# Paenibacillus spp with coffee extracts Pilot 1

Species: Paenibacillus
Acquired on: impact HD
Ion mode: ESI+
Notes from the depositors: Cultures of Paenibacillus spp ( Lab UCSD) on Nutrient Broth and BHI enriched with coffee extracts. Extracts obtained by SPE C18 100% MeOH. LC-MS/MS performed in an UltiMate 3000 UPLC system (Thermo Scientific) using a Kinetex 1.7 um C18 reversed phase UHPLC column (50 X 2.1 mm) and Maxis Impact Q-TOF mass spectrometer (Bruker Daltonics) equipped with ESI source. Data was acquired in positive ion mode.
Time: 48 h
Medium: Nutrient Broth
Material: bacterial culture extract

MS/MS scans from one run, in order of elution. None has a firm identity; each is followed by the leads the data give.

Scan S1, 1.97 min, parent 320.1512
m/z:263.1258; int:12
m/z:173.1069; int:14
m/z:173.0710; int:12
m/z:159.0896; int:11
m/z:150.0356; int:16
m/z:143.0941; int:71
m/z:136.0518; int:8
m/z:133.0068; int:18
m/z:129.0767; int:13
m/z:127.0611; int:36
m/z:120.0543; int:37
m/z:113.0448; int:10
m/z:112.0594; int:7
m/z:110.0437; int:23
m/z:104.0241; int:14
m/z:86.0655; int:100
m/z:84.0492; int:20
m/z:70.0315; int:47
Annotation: Low-mass fragments fit 173.1069 C11H13N2+. No formula scored well. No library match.

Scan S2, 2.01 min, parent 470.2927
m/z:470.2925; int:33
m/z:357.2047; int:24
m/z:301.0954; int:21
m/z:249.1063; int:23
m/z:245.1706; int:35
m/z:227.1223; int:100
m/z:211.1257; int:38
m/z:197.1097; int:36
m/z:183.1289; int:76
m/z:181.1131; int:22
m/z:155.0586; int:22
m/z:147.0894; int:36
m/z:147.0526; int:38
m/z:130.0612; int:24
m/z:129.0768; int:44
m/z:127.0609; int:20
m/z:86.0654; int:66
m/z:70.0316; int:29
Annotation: No formula scored well. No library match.

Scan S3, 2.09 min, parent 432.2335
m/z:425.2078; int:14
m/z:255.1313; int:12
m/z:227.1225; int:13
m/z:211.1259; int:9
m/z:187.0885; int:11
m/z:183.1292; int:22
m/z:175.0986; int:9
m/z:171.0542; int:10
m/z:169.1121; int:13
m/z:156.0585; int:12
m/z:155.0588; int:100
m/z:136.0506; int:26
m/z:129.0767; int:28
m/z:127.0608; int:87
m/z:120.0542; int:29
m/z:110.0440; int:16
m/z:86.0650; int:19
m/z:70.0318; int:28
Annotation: No formula scored well. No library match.

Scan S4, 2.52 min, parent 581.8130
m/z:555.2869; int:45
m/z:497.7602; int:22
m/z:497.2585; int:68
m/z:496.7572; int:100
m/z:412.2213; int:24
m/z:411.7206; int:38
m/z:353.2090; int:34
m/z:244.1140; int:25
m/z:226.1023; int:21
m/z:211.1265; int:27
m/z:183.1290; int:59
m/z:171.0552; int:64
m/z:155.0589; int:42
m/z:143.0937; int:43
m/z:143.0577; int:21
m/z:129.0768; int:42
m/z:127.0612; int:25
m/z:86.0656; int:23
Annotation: No formula scored well. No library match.

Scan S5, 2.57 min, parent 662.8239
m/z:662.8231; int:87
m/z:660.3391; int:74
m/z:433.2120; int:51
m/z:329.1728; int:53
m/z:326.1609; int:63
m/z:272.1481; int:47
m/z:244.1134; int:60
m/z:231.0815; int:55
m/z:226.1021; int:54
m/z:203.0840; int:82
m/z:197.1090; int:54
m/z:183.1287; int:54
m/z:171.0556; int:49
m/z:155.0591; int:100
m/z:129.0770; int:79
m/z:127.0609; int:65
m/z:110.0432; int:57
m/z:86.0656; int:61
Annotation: No formula scored well. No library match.

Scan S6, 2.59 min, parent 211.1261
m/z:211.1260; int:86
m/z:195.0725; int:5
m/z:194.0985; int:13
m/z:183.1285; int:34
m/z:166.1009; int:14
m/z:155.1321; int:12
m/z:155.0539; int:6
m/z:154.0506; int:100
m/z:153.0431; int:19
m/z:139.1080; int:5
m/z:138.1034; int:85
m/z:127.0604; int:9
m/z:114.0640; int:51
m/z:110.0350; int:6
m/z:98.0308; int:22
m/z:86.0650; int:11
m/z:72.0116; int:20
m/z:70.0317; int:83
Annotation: Losses from the precursor: NH3 to 194.0985. No formula scored well. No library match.

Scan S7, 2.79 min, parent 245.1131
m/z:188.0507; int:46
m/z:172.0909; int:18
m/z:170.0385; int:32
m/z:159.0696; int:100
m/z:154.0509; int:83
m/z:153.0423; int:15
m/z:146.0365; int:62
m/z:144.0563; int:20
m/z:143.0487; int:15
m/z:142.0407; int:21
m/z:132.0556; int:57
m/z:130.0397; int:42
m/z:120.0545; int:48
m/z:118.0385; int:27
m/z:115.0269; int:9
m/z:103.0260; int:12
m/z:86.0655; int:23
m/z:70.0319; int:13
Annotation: Low-mass fragments fit 132.0556 C7H6N3+, 130.0397 C7H4N3+. No formula scored well. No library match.

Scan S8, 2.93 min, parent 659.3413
m/z:659.3409; int:28; annotation:C32H47N6O9+ (precursor)
m/z:491.2464; int:14; annotation:C19H35N6O9+
m/z:345.1755; int:19
m/z:344.1724; int:100; annotation:C17H22N5O3+
m/z:326.1609; int:5
m/z:316.1548; int:10
m/z:298.1430; int:7; annotation:C18H20NO3+
m/z:247.1138; int:8; annotation:C7H15N6O4+
m/z:245.1113; int:10
m/z:229.1021; int:16
m/z:228.0894; int:6
m/z:227.0864; int:46
m/z:217.1166; int:9
m/z:199.0894; int:23
m/z:169.0760; int:38; annotation:C11H9N2+
m/z:141.0782; int:23
m/z:120.0544; int:14
m/z:70.0317; int:8
Annotation: Tentative composition C32H47N6O9+. This spectrum alone may not be enough to confirm it. Confidence 0.68.
Candidates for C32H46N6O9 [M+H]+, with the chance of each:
CC(N)C(=O)N1CCCC1C(=O)NC(Cc1ccccc1)C(=O)N1CCCC1C(=O)NC(CCC(=O)O)C(=O)NC(C(=O)O)C(C)C (in silico) 15%
something else 85%

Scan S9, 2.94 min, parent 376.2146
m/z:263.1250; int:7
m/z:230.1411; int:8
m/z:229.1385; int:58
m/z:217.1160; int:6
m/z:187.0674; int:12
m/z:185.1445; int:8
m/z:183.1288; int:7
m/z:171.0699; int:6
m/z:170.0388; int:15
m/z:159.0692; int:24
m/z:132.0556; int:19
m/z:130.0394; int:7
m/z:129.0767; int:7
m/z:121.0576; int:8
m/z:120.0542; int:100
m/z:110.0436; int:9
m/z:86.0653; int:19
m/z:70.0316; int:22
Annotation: Low-mass fragments fit 132.0556 C7H6N3+, 130.0394 C7H4N3+. No formula scored well. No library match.

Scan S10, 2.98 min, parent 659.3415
m/z:659.3421; int:23; annotation:C32H47N6O9+ (precursor)
m/z:491.2463; int:13; annotation:C19H35N6O9+
m/z:345.1759; int:19
m/z:344.1726; int:100; annotation:C17H22N5O3+
m/z:326.1614; int:7
m/z:316.1554; int:10
m/z:298.1435; int:8; annotation:C18H20NO3+
m/z:247.1135; int:9
m/z:245.1120; int:11
m/z:229.1020; int:19
m/z:227.0865; int:49
m/z:217.1164; int:11
m/z:199.0891; int:26
m/z:183.1293; int:6
m/z:169.0762; int:42; annotation:C11H9N2+
m/z:141.0784; int:25
m/z:120.0544; int:20
m/z:70.0318; int:11
Annotation: Tentative composition C32H47N6O9+. This spectrum alone may not be enough to confirm it. Confidence 0.67.
Candidates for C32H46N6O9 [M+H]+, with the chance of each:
CC(N)C(=O)N1CCCC1C(=O)NC(Cc1ccccc1)C(=O)N1CCCC1C(=O)NC(CCC(=O)O)C(=O)NC(C(=O)O)C(C)C (in silico) 15%
something else 85%

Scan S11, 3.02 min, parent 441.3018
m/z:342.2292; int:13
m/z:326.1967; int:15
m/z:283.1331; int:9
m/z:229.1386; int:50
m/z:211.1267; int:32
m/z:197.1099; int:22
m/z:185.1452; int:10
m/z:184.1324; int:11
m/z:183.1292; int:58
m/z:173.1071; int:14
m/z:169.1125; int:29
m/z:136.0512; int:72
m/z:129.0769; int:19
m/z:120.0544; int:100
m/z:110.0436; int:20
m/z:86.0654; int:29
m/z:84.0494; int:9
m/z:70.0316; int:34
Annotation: Low-mass fragments fit 173.1071 C11H13N2+. No formula scored well. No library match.

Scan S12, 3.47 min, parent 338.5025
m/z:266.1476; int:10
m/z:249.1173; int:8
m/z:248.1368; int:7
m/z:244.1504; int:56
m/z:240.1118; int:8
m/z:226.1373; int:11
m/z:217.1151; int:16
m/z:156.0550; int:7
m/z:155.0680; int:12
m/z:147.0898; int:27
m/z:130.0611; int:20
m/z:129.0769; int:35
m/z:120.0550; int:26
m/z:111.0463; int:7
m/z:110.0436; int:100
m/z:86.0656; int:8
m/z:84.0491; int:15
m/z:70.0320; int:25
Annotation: No formula scored well. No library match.

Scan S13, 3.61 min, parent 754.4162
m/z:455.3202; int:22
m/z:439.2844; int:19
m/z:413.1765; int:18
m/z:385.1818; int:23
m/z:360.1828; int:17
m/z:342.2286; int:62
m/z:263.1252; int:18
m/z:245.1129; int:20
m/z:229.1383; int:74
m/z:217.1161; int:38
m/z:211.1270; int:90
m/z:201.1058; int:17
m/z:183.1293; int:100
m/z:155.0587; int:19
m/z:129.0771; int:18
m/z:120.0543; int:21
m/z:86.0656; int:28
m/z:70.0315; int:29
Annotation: No formula scored well. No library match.

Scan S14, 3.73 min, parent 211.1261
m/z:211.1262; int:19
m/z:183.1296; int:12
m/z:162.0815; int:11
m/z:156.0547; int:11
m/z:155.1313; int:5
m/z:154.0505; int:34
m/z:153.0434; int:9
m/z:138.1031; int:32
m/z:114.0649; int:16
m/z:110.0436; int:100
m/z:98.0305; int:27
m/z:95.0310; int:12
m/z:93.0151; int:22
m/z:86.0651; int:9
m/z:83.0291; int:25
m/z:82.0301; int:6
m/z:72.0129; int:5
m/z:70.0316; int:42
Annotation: No formula scored well. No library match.

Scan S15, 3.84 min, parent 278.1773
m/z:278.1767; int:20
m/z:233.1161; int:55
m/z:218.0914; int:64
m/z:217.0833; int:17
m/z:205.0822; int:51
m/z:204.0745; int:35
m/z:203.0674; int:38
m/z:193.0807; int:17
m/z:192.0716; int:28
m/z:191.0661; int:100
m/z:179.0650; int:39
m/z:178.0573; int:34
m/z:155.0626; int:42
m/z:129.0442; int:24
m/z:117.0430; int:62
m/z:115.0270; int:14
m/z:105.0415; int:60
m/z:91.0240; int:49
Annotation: No formula scored well. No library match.

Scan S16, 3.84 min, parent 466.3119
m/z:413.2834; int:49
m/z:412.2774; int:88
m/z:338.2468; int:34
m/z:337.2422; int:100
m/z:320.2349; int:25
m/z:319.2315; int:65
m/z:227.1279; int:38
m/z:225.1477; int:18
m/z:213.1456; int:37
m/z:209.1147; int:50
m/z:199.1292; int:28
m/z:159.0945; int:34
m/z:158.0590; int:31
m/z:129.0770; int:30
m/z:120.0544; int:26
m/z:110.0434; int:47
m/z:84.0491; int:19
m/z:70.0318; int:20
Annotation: No formula scored well. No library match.

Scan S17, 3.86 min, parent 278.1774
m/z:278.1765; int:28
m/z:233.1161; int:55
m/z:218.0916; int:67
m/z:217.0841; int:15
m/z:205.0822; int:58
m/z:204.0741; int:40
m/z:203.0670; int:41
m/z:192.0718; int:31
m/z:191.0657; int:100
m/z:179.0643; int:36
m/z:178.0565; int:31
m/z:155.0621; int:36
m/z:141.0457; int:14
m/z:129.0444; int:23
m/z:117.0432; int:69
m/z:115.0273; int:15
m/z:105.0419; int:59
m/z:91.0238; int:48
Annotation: No formula scored well. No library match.

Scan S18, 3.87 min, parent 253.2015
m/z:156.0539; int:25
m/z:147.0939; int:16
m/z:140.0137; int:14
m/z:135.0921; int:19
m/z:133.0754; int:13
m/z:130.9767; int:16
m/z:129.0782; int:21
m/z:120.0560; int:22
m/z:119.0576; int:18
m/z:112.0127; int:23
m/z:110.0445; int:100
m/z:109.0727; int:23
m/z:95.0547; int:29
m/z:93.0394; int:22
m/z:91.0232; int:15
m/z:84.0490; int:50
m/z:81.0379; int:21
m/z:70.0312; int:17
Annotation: Low-mass fragments fit 135.0921 C8H11N2+. No formula scored well. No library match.

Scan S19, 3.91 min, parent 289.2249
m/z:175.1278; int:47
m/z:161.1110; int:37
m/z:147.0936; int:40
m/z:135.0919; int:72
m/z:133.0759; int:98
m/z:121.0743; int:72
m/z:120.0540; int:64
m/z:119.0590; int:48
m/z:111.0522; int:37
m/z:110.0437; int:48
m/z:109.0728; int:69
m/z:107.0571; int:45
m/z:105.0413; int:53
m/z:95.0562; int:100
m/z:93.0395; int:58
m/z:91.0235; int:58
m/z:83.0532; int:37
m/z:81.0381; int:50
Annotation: No formula scored well. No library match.

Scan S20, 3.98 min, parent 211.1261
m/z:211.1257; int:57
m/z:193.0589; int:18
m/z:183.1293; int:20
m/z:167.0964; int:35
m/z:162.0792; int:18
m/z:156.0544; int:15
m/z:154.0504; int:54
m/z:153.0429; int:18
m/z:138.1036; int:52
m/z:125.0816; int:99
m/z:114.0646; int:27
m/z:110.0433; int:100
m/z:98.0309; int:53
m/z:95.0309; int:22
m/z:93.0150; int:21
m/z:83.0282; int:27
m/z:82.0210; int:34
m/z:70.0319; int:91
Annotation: No formula scored well. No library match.

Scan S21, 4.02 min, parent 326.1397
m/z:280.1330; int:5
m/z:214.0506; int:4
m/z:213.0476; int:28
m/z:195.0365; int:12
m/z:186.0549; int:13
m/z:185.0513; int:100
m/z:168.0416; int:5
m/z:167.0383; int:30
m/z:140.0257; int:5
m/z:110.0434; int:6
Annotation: Tentative composition C19H20NO4+. Some main peaks are unassigned, so the spectrum may be mixed.

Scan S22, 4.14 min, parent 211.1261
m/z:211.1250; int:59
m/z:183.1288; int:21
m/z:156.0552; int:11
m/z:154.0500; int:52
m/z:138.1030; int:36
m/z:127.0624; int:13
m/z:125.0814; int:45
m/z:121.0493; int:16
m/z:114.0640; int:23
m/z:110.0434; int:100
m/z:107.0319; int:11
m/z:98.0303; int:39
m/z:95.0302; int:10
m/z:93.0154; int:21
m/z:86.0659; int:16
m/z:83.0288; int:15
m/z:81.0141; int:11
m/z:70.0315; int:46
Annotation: No formula scored well. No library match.

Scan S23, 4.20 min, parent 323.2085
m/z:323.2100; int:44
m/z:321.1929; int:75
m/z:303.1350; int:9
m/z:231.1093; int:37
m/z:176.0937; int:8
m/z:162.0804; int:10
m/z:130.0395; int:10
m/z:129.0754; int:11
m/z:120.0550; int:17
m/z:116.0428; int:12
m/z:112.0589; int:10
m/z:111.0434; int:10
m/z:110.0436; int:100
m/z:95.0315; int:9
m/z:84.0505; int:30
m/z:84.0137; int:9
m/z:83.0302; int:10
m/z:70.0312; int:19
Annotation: No formula scored well. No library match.

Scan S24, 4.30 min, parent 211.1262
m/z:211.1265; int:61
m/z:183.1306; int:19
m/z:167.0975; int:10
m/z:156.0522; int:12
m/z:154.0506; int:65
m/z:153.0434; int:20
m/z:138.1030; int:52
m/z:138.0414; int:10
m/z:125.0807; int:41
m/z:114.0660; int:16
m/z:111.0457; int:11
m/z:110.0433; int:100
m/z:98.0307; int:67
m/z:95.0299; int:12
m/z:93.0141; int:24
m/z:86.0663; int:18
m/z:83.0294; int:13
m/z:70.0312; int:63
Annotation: Low-mass fragments fit 114.0660 C4H8N3O+. No formula scored well. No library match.

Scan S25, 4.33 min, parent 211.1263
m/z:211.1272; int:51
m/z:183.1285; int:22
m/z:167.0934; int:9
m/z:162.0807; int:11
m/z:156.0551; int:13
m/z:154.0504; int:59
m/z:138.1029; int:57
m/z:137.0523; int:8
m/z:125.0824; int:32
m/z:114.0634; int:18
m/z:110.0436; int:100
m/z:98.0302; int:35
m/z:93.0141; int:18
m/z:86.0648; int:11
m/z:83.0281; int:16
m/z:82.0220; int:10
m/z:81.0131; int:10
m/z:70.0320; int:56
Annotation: No formula scored well. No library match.
